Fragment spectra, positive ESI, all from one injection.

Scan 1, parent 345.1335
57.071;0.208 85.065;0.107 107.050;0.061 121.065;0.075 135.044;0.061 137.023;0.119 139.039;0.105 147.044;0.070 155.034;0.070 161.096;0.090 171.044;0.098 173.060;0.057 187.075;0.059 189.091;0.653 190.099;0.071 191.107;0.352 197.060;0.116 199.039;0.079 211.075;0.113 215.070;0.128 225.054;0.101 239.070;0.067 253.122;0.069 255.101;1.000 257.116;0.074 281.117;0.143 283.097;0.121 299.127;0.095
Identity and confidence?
Small ions: 137.023 C7H5O3+, 121.065 C8H9O+, 107.050 C7H7O+, 85.065 C5H9O+. Retention 2.5 min.

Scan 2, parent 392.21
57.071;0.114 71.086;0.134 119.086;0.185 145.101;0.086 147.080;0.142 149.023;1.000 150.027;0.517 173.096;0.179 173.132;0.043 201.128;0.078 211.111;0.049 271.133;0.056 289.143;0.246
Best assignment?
Reads as metal adduct ion. Retention 2.5 min.

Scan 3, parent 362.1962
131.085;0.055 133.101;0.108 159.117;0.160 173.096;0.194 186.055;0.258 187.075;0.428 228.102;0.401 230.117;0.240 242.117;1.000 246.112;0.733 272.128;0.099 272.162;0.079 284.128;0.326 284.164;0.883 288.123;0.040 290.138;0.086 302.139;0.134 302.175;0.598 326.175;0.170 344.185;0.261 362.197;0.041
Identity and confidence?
No annotation. Retention 2.6 min.

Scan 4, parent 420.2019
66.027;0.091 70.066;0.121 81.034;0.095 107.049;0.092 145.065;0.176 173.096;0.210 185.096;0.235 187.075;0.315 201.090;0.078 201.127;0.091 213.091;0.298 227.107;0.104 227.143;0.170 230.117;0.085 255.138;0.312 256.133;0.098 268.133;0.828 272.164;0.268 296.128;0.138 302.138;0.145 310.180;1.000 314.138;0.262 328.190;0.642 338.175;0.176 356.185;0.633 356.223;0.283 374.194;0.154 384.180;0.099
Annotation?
Small ions: 145.065 C10H9O+, 107.049 C7H7O+, 81.034 C5H5O+, 70.066 C4H8N+. Retention 2.6 min.

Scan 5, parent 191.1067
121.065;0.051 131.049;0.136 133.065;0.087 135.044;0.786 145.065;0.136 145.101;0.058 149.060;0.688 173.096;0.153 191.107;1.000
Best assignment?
Small ions: 133.065 C9H9O+, 131.049 C9H7O+, 121.065 C8H9O+. Retention 2.6 min.

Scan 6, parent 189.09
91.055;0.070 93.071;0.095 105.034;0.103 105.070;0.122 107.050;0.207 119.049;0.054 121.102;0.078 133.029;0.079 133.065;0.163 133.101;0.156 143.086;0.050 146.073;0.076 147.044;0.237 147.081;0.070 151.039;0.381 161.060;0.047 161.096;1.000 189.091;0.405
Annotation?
Small ions: 147.081 C10H11O+, 133.101 C10H13+, 121.102 C9H13+, 107.050 C7H7O+, 105.070 C8H9+, 93.071 C7H9+, 91.055 C7H7+. Retention 2.6 min.

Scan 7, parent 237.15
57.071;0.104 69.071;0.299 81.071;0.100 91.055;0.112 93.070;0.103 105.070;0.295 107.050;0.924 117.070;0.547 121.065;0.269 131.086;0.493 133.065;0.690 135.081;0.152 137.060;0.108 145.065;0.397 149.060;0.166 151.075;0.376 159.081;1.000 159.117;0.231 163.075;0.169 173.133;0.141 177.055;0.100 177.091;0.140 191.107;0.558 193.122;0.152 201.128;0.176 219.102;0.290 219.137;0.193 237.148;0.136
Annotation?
Small ions: 173.133 C13H17+, 135.081 C9H11O+, 131.086 C10H11+, 121.065 C8H9O+, 117.070 C9H9+, 107.050 C7H7O+, 105.070 C8H9+, 93.070 C7H9+, 91.055 C7H7+, 81.071 C6H9+, 69.071 C5H9+. Retention 2.6 min.

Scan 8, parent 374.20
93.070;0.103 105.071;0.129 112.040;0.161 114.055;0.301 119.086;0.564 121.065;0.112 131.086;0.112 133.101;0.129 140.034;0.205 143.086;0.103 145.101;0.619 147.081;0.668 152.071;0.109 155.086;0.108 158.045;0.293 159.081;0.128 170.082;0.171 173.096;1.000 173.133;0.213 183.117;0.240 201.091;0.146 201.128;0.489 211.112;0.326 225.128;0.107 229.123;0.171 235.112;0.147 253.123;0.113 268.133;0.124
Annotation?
Small ions: 170.082 C8H12NO3+, 155.086 C12H11+, 152.071 C8H10NO2+, 145.101 C11H13+, 143.086 C11H11+, 140.034 C6H6NO3+, 133.101 C10H13+, 131.086 C10H11+, 121.065 C8H9O+, 119.086 C9H11+, 114.055 C5H8NO2+, 112.040 C5H6NO2+, 105.071 C8H9+, 93.070 C7H9+. Retention 2.6 min.

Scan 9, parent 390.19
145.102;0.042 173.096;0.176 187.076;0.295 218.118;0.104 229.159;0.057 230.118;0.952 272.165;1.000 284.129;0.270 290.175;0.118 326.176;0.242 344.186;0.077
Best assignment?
No confident match or formula. Retention 2.6 min.

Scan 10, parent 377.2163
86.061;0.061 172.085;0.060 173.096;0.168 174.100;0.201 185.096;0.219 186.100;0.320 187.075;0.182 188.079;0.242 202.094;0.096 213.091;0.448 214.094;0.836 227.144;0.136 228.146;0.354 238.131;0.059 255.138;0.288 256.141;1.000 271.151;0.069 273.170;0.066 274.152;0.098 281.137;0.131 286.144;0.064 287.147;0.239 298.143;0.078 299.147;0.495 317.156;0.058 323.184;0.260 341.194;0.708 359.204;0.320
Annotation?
Best ion formula, uncertain: C21H30NO5+. The selected precursor is its M+1 isotope peak. Retention 2.6 min.

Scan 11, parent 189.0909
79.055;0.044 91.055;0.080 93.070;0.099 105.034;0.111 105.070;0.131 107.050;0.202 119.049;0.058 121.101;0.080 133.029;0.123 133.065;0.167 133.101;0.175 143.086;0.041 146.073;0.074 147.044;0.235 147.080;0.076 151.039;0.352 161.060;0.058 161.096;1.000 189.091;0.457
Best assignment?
Small ions: 133.101 C10H13+, 133.065 C9H9O+, 107.050 C7H7O+, 105.070 C8H9+, 93.070 C7H9+, 91.055 C7H7+. Retention 2.6 min.

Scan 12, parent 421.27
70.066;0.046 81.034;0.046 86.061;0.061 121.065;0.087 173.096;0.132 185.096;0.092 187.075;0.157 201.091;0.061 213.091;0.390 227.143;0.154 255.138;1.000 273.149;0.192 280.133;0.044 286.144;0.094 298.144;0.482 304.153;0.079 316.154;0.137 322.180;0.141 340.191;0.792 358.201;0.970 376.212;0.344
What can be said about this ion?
Small ions: 121.065 C8H9O+, 86.061 C4H8NO+. Retention 2.6 min.

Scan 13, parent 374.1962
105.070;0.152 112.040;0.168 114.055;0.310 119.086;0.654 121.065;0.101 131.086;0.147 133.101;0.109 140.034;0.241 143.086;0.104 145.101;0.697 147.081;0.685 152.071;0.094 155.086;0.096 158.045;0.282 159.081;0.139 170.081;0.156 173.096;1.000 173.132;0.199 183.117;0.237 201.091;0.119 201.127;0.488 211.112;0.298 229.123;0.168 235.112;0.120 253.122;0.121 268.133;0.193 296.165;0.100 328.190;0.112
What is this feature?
Small ions: 155.086 C12H11+, 152.071 C8H10NO2+, 147.081 C10H11O+, 145.101 C11H13+, 143.086 C11H11+, 140.034 C6H6NO3+, 133.101 C10H13+, 131.086 C10H11+, 121.065 C8H9O+, 119.086 C9H11+, 114.055 C5H8NO2+, 112.040 C5H6NO2+, 105.070 C8H9+. Retention 2.6 min.

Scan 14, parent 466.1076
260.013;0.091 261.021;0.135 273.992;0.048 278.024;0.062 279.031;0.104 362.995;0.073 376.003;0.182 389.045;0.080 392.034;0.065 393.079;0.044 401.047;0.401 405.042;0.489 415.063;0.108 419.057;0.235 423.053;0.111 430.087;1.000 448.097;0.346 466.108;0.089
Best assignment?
Unassigned. Retention 2.7 min.

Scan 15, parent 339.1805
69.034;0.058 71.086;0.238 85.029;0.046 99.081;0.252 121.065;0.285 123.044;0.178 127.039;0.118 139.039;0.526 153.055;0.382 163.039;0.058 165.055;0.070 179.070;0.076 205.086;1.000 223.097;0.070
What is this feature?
Small ions: 153.055 C8H9O3+, 139.039 C7H7O3+, 127.039 C6H7O3+, 123.044 C7H7O2+, 121.065 C8H9O+, 99.081 C6H11O+. Retention 2.7 min.

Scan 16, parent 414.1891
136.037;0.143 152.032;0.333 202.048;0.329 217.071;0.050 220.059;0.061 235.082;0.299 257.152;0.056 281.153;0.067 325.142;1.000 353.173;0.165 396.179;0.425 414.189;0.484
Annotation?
No annotation. Retention 2.7 min.

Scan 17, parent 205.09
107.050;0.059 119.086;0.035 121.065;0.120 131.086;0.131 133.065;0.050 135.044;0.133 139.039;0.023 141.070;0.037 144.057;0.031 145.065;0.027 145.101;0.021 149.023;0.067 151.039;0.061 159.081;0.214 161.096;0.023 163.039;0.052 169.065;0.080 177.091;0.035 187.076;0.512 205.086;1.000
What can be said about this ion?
Probably not a sample metabolite as such: calcium adduct ion, CaC11H17O+. Retention 2.7 min.

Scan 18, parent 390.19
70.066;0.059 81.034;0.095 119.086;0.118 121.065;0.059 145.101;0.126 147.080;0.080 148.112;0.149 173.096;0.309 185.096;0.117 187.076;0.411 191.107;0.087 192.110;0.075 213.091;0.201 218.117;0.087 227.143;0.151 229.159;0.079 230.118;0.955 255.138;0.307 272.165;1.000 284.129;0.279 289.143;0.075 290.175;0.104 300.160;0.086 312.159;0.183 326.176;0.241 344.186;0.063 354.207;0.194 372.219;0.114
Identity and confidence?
Small ions: 148.112 C10H14N+, 145.101 C11H13+, 121.065 C8H9O+, 119.086 C9H11+, 81.034 C5H5O+. Retention 2.7 min.

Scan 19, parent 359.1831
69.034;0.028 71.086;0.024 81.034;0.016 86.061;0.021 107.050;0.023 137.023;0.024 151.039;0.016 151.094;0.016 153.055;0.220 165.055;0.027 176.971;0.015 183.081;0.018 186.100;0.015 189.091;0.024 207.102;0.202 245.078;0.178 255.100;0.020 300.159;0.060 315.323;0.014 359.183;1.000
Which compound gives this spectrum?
Small ions: 153.055 C8H9O3+, 107.050 C7H7O+, 86.061 C4H8NO+, 81.034 C5H5O+. Retention 2.7 min.

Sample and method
Sample origin: Penicillium sp.
Acquired on: Q-Exactive Plus
Preparation in this study: Q-Exactive Plus, data-dependent MS2, positive mode.
Medium: potato dextrose broth, SPE-depleted
Method: Q-Exactive Plus, ddMS2, positive mode
Data set: Penicillium sp SPE DepletedMedia
Accession: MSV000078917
